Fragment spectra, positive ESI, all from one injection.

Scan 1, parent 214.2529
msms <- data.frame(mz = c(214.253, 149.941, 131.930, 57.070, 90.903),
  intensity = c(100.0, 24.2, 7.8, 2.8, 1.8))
Tentative composition C14H32N+. Eluted at 8.5 min.

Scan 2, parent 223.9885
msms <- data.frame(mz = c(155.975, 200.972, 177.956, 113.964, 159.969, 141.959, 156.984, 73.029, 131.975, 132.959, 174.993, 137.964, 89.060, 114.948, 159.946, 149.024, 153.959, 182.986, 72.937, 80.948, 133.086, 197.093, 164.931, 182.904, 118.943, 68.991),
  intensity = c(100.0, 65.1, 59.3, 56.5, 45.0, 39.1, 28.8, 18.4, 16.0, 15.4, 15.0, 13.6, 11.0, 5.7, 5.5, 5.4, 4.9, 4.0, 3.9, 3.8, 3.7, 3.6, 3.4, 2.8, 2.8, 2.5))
Likely inorganic or metal-containing ion. Confidence 0.80. Eluted at 8.6 min.

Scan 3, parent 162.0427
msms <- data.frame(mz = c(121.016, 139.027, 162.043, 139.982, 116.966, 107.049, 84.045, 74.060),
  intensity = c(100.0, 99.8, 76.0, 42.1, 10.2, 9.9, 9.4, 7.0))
Tentative composition C6H9KN3+. Another ion of the same compound would help confirm this. Eluted at 8.4 min.

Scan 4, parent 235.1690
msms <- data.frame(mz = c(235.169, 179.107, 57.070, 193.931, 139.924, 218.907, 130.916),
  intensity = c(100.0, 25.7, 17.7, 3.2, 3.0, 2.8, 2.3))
[M+H]+ of C15H22O2; best candidate, uncertain: 3,5-Ditert-butyl-4-hydroxybenzaldehyde, CC(C)(C)c1cc(C=O)cc(C(C)(C)C)c1O. Confidence 0.50. Eluted at 8.8 min.
Structure candidates for C15H22O2 [M+H]+, most likely first: 3,5-Ditert-butyl-4-hydroxybenzaldehyde, CC(C)(C)c1cc(C=O)cc(C(C)(C)C)c1O: 50%; 3,5-Di-tert-butylsalicylaldehyde, CC(C)(C)c1cc(C=O)c(O)c(C(C)(C)C)c1: 11%; other: 39%
Peak formulas, by exact mass: 57.070 C4H9+; 179.107 C11H15O2+ (loss of C4H8); 235.169 precursor

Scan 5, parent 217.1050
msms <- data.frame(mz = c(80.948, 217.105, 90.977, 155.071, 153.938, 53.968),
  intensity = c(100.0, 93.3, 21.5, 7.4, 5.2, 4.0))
Likely inorganic or metal-containing ion. Confidence 0.80. Eluted at 8.7 min.

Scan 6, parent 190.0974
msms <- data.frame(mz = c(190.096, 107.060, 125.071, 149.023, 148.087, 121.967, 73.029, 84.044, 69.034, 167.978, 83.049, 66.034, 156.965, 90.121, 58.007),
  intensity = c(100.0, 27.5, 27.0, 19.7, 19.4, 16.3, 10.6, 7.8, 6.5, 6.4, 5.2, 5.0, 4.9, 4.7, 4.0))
Precursor loses C2H2O to 148.087. By mass alone: 148.087 C8H10N3+, 107.060 C6H7N2+, 84.044 C4H6NO+, 83.049 C5H7O+, 69.034 C4H5O+, 66.034 C4H4N+. Often a marker: 84.044 (glutamate or glutamine fragment); isomers are possible. Eluted at 8.6 min.

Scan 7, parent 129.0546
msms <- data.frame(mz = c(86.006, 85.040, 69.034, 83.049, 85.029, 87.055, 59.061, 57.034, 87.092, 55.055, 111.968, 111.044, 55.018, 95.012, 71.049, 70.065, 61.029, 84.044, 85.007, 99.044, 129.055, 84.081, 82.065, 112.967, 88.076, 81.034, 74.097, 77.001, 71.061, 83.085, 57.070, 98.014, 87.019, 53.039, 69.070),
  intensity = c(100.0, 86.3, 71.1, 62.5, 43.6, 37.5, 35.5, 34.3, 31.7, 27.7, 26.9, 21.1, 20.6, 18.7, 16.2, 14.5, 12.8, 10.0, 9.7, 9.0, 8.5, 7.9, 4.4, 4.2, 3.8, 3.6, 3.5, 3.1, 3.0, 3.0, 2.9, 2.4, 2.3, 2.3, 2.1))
Precursor loses H2O to 111.044, CH2O2 to 83.049, C2H4O2 to 69.034, C2H2O3 to 55.055. By mass alone: 111.044 C6H7O2+, 99.044 C5H7O2+, 87.055 C3H7N2O+, 85.040 C3H5N2O+, 85.029 C4H5O2+, 84.044 C4H6NO+, 83.049 C5H7O+, 71.049 C4H7O+, 69.034 C4H5O+, 61.029 C2H5O2+, 59.061 C2H7N2+, 57.034 C3H5O+, 55.055 C4H7+, 55.018 C3H3O+. Eluted at 8.8 min.

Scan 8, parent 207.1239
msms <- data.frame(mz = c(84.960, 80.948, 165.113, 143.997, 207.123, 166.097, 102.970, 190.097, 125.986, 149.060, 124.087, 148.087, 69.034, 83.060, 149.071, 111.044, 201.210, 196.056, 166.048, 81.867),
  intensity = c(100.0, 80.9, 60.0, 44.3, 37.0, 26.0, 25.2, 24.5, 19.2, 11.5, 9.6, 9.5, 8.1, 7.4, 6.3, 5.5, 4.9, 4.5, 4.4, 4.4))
Tentative composition C10H15N4O+. Another ion of the same compound would help confirm this. Some main peaks are unassigned, so the spectrum may be mixed. Eluted at 8.5 min.

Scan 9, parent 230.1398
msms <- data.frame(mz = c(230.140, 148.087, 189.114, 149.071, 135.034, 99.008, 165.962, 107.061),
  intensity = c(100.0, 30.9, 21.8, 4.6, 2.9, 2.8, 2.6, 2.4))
Tentative composition C12H16N5+. Confidence 0.66. Eluted at 8.9 min.
Peak formulas, by exact mass: 107.061 C6H7N2+; 148.087 C8H10N3+ (loss of C4H6N2); 189.114 C10H13N4+ (loss of C2H3N); 230.140 precursor

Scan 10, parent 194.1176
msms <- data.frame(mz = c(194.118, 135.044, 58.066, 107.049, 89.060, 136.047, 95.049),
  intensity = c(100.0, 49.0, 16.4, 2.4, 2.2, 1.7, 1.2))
[M]+ of C11H16NO2; best candidate, uncertain: (4-carboxyphenyl)methyl-trimethylazanium, C[N+](C)(C)Cc1ccc(C(=O)O)cc1. Confidence 0.58. Eluted at 8.8 min.
Structure candidates for C11H16NO2 [M]+, most likely first: (4-carboxyphenyl)methyl-trimethylazanium, C[N+](C)(C)Cc1ccc(C(=O)O)cc1: 58%; (3-carboxyphenyl)methyl-trimethylazanium, C[N+](C)(C)Cc1cccc(C(=O)O)c1: 6%; other: 36%
Peak formulas, by exact mass: 58.066 C3H8N+; 107.049 C7H7O+ (loss of C4H9NO); 135.044 C8H7O2+ (loss of C3H9N); 194.118 precursor

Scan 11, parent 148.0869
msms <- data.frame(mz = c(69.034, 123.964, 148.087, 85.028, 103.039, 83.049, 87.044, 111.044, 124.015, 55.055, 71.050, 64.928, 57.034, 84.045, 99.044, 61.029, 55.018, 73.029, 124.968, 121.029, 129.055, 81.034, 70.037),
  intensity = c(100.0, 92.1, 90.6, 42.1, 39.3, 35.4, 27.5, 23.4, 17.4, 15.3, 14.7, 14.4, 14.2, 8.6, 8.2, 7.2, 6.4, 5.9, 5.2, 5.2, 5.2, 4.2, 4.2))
Tentative composition C8H10N3+. This spectrum alone may not be enough to confirm it. Some main peaks are unassigned, so the spectrum may be mixed. Eluted at 8.5 min.

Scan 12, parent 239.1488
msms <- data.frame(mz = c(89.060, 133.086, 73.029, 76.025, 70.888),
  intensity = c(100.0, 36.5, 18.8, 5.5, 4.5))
[M+H]+ of C10H22O6; best candidate, uncertain: pentaethylene glycol, OCCOCCOCCOCCOCCO. Confidence 0.59. Eluted at 8.5 min.
Structure candidates for C10H22O6 [M+H]+, most likely first: pentaethylene glycol, OCCOCCOCCOCCOCCO: 59%; other: 41%
Peak formulas, by exact mass: 73.029 C3H5O2+; 89.060 C4H9O2+; 133.086 C6H13O3+

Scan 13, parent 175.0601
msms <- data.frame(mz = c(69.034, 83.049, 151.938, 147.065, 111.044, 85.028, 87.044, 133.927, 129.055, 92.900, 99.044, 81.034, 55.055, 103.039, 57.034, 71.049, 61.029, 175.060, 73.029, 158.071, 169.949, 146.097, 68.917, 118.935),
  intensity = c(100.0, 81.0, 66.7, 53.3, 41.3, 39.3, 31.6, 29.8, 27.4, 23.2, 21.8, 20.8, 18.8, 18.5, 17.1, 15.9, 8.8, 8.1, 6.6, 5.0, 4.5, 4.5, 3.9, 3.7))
Likely formula C7H10O5 ([M+H]+, ion C7H11O5+). Confidence 0.73. Eluted at 8.9 min.
Structure candidates, most likely first: O=COC1COC2C(O)COC12 as [M+H]+: 24%; [2-(3,4-dihydroxyoxolan-2-yl)-2-hydroxyethyl] formate, O=COCC(O)C1OCC(O)C1O as [M+H-H2O]+: 6%; 3,5,10,11-tetraoxatricyclo[6.2.1.02,6]undecan-7-ol, OC1C2COC(O2)C2OCOC12 as [M+H]+: 6%; other: 64%
Peak formulas, by exact mass: 55.055 C4H7+; 57.034 C3H5O+; 61.029 C2H5O2+; 69.034 C4H5O+; 71.049 C4H7O+; 73.029 C3H5O2+; 81.034 C5H5O+ (loss of C2H6O4); 83.049 C5H7O+ (loss of C2H4O4); 85.028 C4H5O2+ (loss of C3H6O3); 87.044 C4H7O2+ (loss of C3H4O3); 99.044 C5H7O2+ (loss of C2H4O3); 103.039 C4H7O3+ (loss of C3H4O2); 111.044 C6H7O2+ (loss of CH2O2 + H2O); 129.055 C6H9O3+ (loss of CH2O2); 147.065 C6H11O4+ (loss of CO); 175.060 precursor

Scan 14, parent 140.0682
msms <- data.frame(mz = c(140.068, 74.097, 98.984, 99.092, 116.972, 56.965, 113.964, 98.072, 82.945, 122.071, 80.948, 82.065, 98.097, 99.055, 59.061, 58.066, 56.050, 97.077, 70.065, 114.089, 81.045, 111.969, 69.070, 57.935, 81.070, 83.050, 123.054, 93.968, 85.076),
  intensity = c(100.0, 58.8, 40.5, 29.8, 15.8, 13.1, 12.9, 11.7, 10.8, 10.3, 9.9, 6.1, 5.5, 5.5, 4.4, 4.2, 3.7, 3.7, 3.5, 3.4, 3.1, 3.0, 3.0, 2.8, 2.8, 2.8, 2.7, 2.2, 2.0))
Tentative composition C5H11NNaO2+. This spectrum alone may not be enough to confirm it. Eluted at 8.6 min.

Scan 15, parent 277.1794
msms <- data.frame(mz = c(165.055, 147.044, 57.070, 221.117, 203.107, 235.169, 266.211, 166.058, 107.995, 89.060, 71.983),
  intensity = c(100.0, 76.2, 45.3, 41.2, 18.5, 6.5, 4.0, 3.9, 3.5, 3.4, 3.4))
[M+H]+ of C17H24O3; a weak lead is 3,5-Di-tert-butyl-4-hydroxycinnamic acid, (E)-, CC(C)(C)c1cc(C=CC(=O)O)cc(C(C)(C)C)c1O or something close to it. Likely class: Cinnamic acids and derivatives. Confidence 0.52. Eluted at 8.6 min.
Structure candidates for C17H24O3 [M+H]+, most likely first: 3,5-Di-tert-butyl-4-hydroxycinnamic acid, (E)-, CC(C)(C)c1cc(C=CC(=O)O)cc(C(C)(C)C)c1O: 41%; 6,8-ditert-butyl-2-hydroxy-2,3-dihydrochromen-4-one, CC(C)(C)c1cc2c(c(C(C)(C)C)c1)OC(O)CC2=O: 4%; other: 55%
Peak formulas, by exact mass: 57.070 C4H9+; 147.044 C9H7O2+; 165.055 C9H9O3+; 203.107 C13H15O2+ (loss of C4H10O); 221.117 C13H17O3+ (loss of C4H8); 235.169 C15H23O2+ (loss of C2H2O)

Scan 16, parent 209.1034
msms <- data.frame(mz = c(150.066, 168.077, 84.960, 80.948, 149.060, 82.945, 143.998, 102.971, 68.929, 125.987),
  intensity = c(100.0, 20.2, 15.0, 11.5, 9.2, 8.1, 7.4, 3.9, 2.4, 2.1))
Tentative composition C9H13N4O2+. Another ion of the same compound would help confirm this. Confidence 0.69. Eluted at 8.5 min.
Peak formulas, by exact mass: 150.066 C7H8N3O+ (loss of C2H5NO); 168.077 C7H10N3O2+ (loss of C2H3N)

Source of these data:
MS platform: Q Exactive
Run type: blank
Method: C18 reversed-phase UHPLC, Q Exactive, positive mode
Dataset: EMP 500 Metabolomics
